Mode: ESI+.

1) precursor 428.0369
pic 97.028 / 0.042 = C5H5O2+, pic 136.062 / 1.000 = C5H6N5+, pic 348.072 / 0.114
pic 428.038 / 0.129 = C10H16N5O10P2+ (precursor)
[M+H]+ of C10H15N5O10P2; best candidate, uncertain: Adenosine 5'-diphosphate, Nc1ncnc2c1ncn2C1OC(COP(=O)(O)OP(=O)(O)O)C(O)C1O. (p = 0.69). RT = 2.7 min.
Structure candidates for C10H15N5O10P2 [M+H]+, most likely first: 0.69 Adenosine 5'-diphosphate, Nc1ncnc2c1ncn2C1OC(COP(=O)(O)OP(=O)(O)O)C(O)C1O; 0.05 Adenosine 3',5'-diphosphate, Nc1ncnc2c1ncn2C1OC(COP(=O)(O)O)C(OP(=O)(O)O)C1O; 0.26 none of these

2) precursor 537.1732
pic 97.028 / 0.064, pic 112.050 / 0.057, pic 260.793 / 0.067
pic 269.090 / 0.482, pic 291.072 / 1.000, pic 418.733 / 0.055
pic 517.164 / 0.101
By mass alone: 112.050 C4H6N3O+, 97.028 C5H5O2+. Formula candidates: C25H25N6O8+, score 0.09. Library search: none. RT = 5.9 min

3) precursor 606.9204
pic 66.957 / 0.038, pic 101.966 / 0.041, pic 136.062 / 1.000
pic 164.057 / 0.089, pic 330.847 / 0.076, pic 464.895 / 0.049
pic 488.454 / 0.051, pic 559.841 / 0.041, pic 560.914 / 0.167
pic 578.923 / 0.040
Precursor loses CH2O2 to 560.914. By mass alone: 164.057 C6H6N5O+, 136.062 C5H6N5+. Often a marker: 136.062 (protonated adenine); isomers are possible. No formula scored well. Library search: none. RT = 3.3 min

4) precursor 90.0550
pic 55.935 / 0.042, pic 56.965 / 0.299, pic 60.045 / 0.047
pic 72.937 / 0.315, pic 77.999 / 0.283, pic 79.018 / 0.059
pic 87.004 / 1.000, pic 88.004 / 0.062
The ion is C3H8NO2+. Much of the strong signal is not assigned to this ion. RT = 2.9 min

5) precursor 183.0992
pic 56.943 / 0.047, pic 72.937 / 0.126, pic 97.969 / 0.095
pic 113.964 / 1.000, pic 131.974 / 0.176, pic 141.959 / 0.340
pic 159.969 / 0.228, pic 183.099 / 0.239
Likely inorganic or metal-containing ion. (p = 0.80). RT = 4.3 min

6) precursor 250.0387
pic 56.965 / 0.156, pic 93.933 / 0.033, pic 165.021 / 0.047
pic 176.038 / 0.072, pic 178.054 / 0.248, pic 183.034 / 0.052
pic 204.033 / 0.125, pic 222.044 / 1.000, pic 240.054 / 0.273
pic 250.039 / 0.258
Reads as calcium adduct ion (CaC10H12NO4+). (p = 0.67). RT = 2.4 min

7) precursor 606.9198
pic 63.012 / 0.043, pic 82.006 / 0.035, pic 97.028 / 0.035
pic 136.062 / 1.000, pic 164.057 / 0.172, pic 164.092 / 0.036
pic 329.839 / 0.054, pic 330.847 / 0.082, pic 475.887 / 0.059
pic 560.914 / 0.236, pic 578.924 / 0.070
Precursor loses CH2O2 to 560.914. By mass alone: 136.062 C5H6N5+. Often a marker: 136.062 (protonated adenine); isomers are possible. No formula scored well. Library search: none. RT = 2.4 min

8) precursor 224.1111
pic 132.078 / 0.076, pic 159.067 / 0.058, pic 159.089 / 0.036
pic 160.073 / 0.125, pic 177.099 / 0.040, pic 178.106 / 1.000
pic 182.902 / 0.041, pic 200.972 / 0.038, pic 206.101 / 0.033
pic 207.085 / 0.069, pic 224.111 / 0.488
Precursor loses CH2O2 to 178.106. No formula scored well. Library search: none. RT = 4.0 min

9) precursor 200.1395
pic 84.081 / 0.070 = C5H10N+, pic 86.096 / 0.079 = C5H12N+, pic 112.112 / 1.000 = C7H14N+ loss of C2H4N2O2
pic 128.950 / 0.287, pic 139.123 / 0.139 = C8H15N2+ loss of CH3NO2, pic 143.040 / 0.057
pic 146.961 / 0.078, pic 148.977 / 0.087, pic 155.117 / 0.168 = C8H15N2O+ loss of CH3NO
pic 156.150 / 0.224 = C8H18N3+ loss of CO2, pic 158.961 / 0.128, pic 176.959 / 0.107
pic 200.139 / 0.234 = C9H18N3O2+ (precursor)
Ion formula probably C9H18N3O2+. (p = 0.67). RT = 3.9 min

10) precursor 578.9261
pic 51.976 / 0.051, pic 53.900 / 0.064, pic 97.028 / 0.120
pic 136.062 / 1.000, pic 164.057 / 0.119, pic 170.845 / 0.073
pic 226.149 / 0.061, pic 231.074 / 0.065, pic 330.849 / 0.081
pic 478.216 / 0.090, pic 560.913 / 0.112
By mass alone: 164.057 C6H6N5O+, 136.062 C5H6N5+, 97.028 C5H5O2+. Often a marker: 136.062 (protonated adenine); isomers are possible. No formula scored well. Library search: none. RT = 2.5 min

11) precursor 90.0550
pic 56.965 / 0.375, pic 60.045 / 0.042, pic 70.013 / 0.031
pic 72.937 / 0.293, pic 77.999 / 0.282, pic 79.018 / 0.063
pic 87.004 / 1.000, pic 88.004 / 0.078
The ion is C3H8NO2+. Much of the strong signal is not assigned to this ion. RT = 3.5 min

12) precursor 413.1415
pic 54.961 / 0.049, pic 120.066 / 0.091 = C4H10NO3+ (*NC(C(=O)O)C(C)O), pic 121.095 / 0.046
pic 136.062 / 0.632 = C5H6N5+ protonated adenine, pic 162.041 / 0.451 = C6H4N5O+, pic 281.099 / 1.000 = C10H13N6O4+ (*n1cnc2c(NC(=O)NC(C(=O)O)C(C)O)ncnc21)
[M+H]+ of C15H20N6O8, probably N6-Threonylcarbamoyladenosine, CC(O)C(NC(=O)Nc1ncnc2c1ncn2C1OC(CO)C(O)C1O)C(=O)O. (p = 0.76). RT = 4.5 min.
Structure candidates for C15H20N6O8 [M+H]+, most likely first: 0.76 N6-Threonylcarbamoyladenosine, CC(O)C(NC(=O)Nc1ncnc2c1ncn2C1OC(CO)C(O)C1O)C(=O)O; 0.24 none of these

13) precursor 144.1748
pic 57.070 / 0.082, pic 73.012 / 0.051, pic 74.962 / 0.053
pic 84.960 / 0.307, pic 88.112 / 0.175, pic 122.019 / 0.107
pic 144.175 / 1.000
Ion formula probably C9H22N+. RT = 5.6 min

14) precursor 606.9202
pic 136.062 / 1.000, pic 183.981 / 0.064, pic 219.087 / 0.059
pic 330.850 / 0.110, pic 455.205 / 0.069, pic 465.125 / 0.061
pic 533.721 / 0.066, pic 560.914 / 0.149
Precursor loses CH2O2 to 560.914. By mass alone: 136.062 C5H6N5+. Often a marker: 136.062 (protonated adenine); isomers are possible. No formula scored well. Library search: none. RT = 3.8 min

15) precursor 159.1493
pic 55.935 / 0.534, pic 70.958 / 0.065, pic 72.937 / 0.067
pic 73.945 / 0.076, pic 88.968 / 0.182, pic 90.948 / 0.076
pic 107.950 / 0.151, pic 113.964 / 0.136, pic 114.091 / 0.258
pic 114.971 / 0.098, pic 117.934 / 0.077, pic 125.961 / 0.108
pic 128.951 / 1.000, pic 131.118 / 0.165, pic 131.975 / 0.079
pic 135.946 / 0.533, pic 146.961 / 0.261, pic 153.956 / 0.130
Likely inorganic or metal-containing ion. (p = 0.80). RT = 4.4 min

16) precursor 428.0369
pic 136.062 / 1.000 = C5H6N5+, pic 348.072 / 0.140, pic 428.036 / 0.134 = C10H16N5O10P2+ (precursor)
[M+H]+ of C10H15N5O10P2; best candidate, uncertain: Adenosine 5'-diphosphate, Nc1ncnc2c1ncn2C1OC(COP(=O)(O)OP(=O)(O)O)C(O)C1O. (p = 0.69). RT = 3.0 min.
Structure candidates for C10H15N5O10P2 [M+H]+, most likely first: 0.69 Adenosine 5'-diphosphate, Nc1ncnc2c1ncn2C1OC(COP(=O)(O)OP(=O)(O)O)C(O)C1O; 0.05 Adenosine 3',5'-diphosphate, Nc1ncnc2c1ncn2C1OC(COP(=O)(O)O)C(OP(=O)(O)O)C1O; 0.26 none of these

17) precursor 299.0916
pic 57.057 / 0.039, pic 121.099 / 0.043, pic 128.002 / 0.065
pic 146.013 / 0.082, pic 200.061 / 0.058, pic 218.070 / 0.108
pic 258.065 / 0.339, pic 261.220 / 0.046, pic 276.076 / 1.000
Likely metal adduct ion. (p = 0.68). RT = 2.8 min

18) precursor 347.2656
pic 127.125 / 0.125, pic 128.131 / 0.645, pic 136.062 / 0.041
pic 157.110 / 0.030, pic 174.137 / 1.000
The ion at 174.137 would be the monomer if this is a proton-bound dimer. Formula candidates: C16H35N4O4+, score 0.19. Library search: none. RT = 2.3 min

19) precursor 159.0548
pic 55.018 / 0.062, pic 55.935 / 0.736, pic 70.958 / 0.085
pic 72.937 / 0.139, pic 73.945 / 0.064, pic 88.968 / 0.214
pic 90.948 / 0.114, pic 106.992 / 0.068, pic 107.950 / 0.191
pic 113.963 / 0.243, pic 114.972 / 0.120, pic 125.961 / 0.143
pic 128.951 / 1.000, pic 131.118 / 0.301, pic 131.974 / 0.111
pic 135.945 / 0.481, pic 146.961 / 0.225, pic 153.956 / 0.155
Likely inorganic or metal-containing ion. (p = 0.80). RT = 2.8 min

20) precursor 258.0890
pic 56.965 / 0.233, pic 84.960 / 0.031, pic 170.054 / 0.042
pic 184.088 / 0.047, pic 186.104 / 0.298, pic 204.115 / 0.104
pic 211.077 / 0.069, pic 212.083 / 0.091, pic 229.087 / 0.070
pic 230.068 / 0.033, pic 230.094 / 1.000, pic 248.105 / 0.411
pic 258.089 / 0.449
Reads as calcium adduct ion (CaC9H18N2O4+). (p = 0.64). RT = 2.3 min

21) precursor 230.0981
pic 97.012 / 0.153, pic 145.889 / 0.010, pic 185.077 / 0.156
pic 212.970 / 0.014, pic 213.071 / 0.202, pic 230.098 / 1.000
Precursor loses NH3 to 213.071, CH3NO to 185.077. No formula scored well. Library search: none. RT = 3.9 min

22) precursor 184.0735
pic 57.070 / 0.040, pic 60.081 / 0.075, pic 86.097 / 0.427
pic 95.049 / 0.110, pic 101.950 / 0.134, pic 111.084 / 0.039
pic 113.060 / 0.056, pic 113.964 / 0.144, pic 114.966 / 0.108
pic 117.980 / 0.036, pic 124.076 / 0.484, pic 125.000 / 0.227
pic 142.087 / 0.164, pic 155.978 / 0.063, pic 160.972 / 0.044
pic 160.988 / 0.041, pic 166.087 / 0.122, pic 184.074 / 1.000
Ion formula probably C5H15NO4P+. RT = 2.8 min

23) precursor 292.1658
pic 208.077 / 0.056, pic 208.100 / 0.049, pic 229.098 / 0.942 = C13H13N2O2+ loss of C2H9NO
pic 247.078 / 0.034, pic 247.108 / 1.000 = C13H15N2O3+ loss of C2H7N
Ion formula probably C15H22N3O3+. (p = 0.50). RT = 5.9 min

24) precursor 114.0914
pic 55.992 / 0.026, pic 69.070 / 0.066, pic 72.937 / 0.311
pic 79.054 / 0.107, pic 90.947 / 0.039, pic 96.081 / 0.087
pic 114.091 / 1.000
Likely formula C6H11NO ([M+H]+, ion C6H12NO+). RT = 4.5 min

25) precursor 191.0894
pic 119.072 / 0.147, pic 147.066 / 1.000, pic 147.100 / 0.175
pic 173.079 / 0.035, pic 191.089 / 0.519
Likely siloxane background ion. (p = 0.95). RT = 3.9 min

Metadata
Instrument: Q Exactive HF
Preparation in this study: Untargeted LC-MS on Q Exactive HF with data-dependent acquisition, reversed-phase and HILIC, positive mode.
This injection: run type: pooled QC; method: reversed-phase LC, positive mode, DDA
Dataset: Metabolomics Workbench ST001429 - GNPS MYC regulates ribosome biogenesis and mitochondrial gene expression programs through its interaction with Host Cell Factor-1
